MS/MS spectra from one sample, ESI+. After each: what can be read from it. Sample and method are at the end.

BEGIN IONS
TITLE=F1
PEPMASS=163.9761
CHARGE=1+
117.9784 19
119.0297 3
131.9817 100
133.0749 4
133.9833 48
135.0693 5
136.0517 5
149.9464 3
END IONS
Reads as inorganic or metal-containing ion. This scan alone may not settle the call. It comes off at 19.5 min.

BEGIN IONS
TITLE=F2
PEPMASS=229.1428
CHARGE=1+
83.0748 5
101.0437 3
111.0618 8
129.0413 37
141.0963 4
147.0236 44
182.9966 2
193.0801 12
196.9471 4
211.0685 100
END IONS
Tentative composition C12H21O4+. This scan alone may not settle the call. Much of the strong signal is not assigned to this ion. It comes off at 19.5 min.

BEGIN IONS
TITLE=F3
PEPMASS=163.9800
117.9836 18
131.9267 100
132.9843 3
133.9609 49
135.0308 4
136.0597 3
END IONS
Reads as inorganic or metal-containing ion. This scan alone may not settle the call. It comes off at 19.5 min.

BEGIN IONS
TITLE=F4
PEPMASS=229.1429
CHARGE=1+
111.0984 7
129.0789 37
141.1003 4
147.0742 42
193.1231 11 C12H17O2+ (loss of 2 H2O)
196.9976 5
211.1331 100 C12H19O3+ (loss of H2O)
END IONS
Tentative composition C12H21O4+. This scan alone may not settle the call. It comes off at 19.5 min.

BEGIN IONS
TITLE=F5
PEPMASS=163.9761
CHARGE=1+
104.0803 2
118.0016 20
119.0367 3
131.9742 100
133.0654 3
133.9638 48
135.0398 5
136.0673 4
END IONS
Reads as inorganic or metal-containing ion. This scan alone may not settle the call. It comes off at 19.5 min.

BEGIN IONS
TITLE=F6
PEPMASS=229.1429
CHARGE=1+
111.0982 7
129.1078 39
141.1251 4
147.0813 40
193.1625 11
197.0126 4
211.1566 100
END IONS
Tentative composition C12H21O4+. This scan alone may not settle the call. Much of the strong signal is not assigned to this ion. It comes off at 19.5 min.

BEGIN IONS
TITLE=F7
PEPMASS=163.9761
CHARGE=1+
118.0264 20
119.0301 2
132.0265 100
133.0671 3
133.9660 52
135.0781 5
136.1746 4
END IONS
Reads as inorganic or metal-containing ion. This scan alone may not settle the call. It comes off at 19.5 min.

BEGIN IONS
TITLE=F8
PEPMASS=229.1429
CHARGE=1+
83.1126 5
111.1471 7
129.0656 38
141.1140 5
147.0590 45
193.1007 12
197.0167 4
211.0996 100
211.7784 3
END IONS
Tentative composition C12H21O4+. This scan alone may not settle the call. Much of the strong signal is not assigned to this ion. It comes off at 19.5 min.

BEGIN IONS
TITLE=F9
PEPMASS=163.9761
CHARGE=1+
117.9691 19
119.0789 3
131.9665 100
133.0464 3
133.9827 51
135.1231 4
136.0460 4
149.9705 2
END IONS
Reads as inorganic or metal-containing ion. This scan alone may not settle the call. It comes off at 19.5 min.

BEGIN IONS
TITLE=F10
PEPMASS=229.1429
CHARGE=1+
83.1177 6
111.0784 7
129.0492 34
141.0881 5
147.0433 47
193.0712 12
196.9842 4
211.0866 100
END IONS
Tentative composition C12H21O4+. This scan alone may not settle the call. Much of the strong signal is not assigned to this ion. It comes off at 19.5 min.

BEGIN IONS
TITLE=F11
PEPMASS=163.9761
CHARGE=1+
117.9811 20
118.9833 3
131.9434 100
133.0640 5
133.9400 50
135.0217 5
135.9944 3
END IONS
Reads as inorganic or metal-containing ion. This scan alone may not settle the call. It comes off at 19.5 min.

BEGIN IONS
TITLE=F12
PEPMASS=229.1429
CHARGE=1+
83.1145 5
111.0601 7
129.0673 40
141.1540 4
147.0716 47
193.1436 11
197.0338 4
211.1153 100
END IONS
Tentative composition C12H21O4+. This scan alone may not settle the call. Much of the strong signal is not assigned to this ion. It comes off at 19.6 min.

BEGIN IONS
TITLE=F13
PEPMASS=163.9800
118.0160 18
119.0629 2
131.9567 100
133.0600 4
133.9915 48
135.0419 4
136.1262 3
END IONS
Reads as inorganic or metal-containing ion. This scan alone may not settle the call. It comes off at 19.6 min.

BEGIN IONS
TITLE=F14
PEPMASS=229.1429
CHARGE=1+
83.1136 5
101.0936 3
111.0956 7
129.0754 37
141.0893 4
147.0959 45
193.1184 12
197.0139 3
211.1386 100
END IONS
Tentative composition C12H21O4+. This scan alone may not settle the call. Much of the strong signal is not assigned to this ion. It comes off at 19.6 min.

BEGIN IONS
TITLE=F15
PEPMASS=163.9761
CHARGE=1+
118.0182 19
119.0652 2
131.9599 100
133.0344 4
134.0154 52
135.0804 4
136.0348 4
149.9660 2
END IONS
Reads as inorganic or metal-containing ion. This scan alone may not settle the call. It comes off at 19.6 min.

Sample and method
Sample origin: Homo sapiens
MS platform: LTQ Orbitrap Velos (Thermo Scientific)
Material: maternal plasma
Project: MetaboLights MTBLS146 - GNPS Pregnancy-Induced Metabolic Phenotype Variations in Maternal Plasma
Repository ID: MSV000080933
